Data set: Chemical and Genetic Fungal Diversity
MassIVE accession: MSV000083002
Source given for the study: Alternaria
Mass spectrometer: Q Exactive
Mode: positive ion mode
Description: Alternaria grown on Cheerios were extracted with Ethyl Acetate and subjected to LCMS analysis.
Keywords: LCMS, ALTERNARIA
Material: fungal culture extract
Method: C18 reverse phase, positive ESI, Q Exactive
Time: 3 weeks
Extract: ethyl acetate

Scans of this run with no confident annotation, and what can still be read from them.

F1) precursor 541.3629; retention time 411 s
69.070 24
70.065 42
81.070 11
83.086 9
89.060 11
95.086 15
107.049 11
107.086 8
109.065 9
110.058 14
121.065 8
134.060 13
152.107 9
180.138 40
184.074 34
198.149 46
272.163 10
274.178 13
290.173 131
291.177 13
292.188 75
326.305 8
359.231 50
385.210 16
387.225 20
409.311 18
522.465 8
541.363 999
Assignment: Small ions: 107.049 C7H7O+, 95.086 C7H11+, 81.070 C6H9+, 70.065 C4H8N+, 69.070 C5H9+.

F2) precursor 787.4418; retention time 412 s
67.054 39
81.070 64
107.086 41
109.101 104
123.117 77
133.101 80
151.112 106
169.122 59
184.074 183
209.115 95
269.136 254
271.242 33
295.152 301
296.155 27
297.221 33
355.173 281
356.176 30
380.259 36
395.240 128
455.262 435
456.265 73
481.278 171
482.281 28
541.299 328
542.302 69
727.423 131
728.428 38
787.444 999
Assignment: Small ions: 151.112 C10H15O+, 133.101 C10H13+, 123.117 C9H15+, 109.101 C8H13+, 81.070 C6H9+.

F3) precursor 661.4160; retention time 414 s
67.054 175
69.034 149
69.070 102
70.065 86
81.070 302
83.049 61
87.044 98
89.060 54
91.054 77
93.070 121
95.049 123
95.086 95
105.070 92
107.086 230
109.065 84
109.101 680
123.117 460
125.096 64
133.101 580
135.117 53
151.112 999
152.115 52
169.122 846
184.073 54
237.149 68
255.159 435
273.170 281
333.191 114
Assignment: Ranked ion formulas (unconfirmed): C34H61O12+, score 0.82. If right, neutral C34H60O12, [M+H]+. Assuming C34H61O12+: assigned ions: 169.122 C10H17O2+, 151.112 C10H15O+, 109.101 C8H13+.

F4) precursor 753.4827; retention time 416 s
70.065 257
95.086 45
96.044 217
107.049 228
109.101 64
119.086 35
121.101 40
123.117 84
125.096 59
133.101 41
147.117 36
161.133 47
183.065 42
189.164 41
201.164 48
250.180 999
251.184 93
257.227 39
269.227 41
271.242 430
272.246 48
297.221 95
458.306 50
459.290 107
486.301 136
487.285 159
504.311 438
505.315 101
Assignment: Small ions: 123.117 C9H15+, 109.101 C8H13+, 107.049 C7H7O+, 96.044 C5H6NO+, 70.065 C4H8N+.

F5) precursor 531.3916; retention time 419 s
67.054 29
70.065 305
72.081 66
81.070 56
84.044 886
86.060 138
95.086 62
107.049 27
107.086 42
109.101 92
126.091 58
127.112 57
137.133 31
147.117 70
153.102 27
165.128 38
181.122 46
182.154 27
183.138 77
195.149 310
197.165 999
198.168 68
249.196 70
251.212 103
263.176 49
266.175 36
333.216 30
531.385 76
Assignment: Small ions: 147.117 C11H15+, 109.101 C8H13+, 86.060 C4H8NO+, 84.044 C4H6NO+, 70.065 C4H8N+.

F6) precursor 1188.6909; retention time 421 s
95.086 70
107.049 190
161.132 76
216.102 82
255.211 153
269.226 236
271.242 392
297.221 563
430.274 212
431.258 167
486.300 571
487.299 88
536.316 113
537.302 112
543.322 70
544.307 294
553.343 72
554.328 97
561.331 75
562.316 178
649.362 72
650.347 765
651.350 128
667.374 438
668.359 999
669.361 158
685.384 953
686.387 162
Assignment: Small ions: 161.132 C12H17+, 107.049 C7H7O+, 95.086 C7H11+.

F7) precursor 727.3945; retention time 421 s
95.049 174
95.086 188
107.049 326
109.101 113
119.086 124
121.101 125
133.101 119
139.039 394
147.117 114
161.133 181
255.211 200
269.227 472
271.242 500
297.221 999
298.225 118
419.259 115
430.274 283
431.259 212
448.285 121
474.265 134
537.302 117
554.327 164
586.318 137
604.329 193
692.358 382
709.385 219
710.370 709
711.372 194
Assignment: Ranked ion formulas (unconfirmed): C43H55N2O8+, score 0.33; C35H59N4O10S+, score 0.24. Precursor loses NH3 to 710.370, H2O to 709.385, H2O + NH3 to 692.358. Small ions: 161.133 C12H17+, 139.039 C7H7O3+, 107.049 C7H7O+, 95.086 C7H11+, 95.049 C6H7O+.

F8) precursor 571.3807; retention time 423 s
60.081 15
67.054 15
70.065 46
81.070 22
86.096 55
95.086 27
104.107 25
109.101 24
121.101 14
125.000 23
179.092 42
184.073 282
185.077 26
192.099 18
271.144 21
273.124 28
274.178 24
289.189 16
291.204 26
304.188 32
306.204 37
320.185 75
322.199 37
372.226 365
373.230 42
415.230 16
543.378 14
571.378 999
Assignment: Small ions: 109.101 C8H13+, 104.107 C5H14NO+, 95.086 C7H11+, 86.096 C5H12N+, 70.065 C4H8N+.

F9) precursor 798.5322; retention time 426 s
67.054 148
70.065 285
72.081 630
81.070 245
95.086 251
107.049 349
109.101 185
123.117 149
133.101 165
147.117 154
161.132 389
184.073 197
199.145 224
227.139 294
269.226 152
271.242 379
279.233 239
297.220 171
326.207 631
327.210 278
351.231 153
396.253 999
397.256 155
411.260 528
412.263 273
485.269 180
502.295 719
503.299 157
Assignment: Small ions: 161.132 C12H17+, 107.049 C7H7O+, 95.086 C7H11+, 72.081 C4H10N+, 70.065 C4H8N+.

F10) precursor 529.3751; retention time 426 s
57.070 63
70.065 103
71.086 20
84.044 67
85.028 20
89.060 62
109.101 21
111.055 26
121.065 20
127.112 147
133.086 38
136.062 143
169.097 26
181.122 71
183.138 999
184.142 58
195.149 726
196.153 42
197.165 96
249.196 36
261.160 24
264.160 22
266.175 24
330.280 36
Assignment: Ranked ion formulas (unconfirmed): C30H49N4O4+, score 0.23. Small ions: 136.062 C5H6N5+, 127.112 C8H15O+, 84.044 C4H6NO+, 70.065 C4H8N+, 57.070 C4H9+.

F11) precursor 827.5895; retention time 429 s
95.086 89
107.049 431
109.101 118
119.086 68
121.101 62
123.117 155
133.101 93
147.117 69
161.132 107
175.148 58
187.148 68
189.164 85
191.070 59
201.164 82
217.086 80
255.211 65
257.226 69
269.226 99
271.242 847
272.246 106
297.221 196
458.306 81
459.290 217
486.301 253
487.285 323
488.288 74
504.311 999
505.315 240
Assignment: Small ions: 161.132 C12H17+, 133.101 C10H13+, 123.117 C9H15+, 109.101 C8H13+, 107.049 C7H7O+.

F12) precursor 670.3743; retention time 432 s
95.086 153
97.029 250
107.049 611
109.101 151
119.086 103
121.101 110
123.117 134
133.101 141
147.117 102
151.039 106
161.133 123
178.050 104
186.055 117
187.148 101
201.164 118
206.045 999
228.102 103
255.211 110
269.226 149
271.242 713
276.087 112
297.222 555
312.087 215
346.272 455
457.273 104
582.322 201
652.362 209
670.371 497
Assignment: Ranked ion formulas (unconfirmed): C41H52NO7+, score 0.74. If right, neutral C41H51NO7, [M+H]+. Assuming C41H52NO7+: peaks explained: 312.087 C17H14NO5+, 297.222 C21H29O+, 271.242 C20H31+, 206.045 C10H8NO4+, 107.049 C7H7O+, 97.029 C5H5O2+. Precursor loses H2O to 652.362.

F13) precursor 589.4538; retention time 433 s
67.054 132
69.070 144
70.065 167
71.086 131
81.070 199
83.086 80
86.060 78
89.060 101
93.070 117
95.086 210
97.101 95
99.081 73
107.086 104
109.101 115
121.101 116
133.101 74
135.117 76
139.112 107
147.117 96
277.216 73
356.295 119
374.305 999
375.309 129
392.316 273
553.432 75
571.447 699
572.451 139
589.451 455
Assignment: Small ions: 95.086 C7H11+, 81.070 C6H9+, 70.065 C4H8N+, 69.070 C5H9+, 67.054 C5H7+.

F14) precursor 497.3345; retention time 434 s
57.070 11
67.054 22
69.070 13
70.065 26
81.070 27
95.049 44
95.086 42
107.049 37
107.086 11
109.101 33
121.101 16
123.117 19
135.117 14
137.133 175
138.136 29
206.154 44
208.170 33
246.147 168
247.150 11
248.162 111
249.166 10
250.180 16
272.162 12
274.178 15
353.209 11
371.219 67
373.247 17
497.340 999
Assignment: Small ions: 137.133 C10H17+, 109.101 C8H13+, 107.049 C7H7O+, 95.086 C7H11+, 95.049 C6H7O+.

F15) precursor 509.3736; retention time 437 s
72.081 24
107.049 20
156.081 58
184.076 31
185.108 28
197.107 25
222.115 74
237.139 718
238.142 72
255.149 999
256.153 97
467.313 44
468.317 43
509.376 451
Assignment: Ranked ion formulas (unconfirmed): C32H49N2O3+, score 0.39. Small ions: 156.081 C11H10N+.
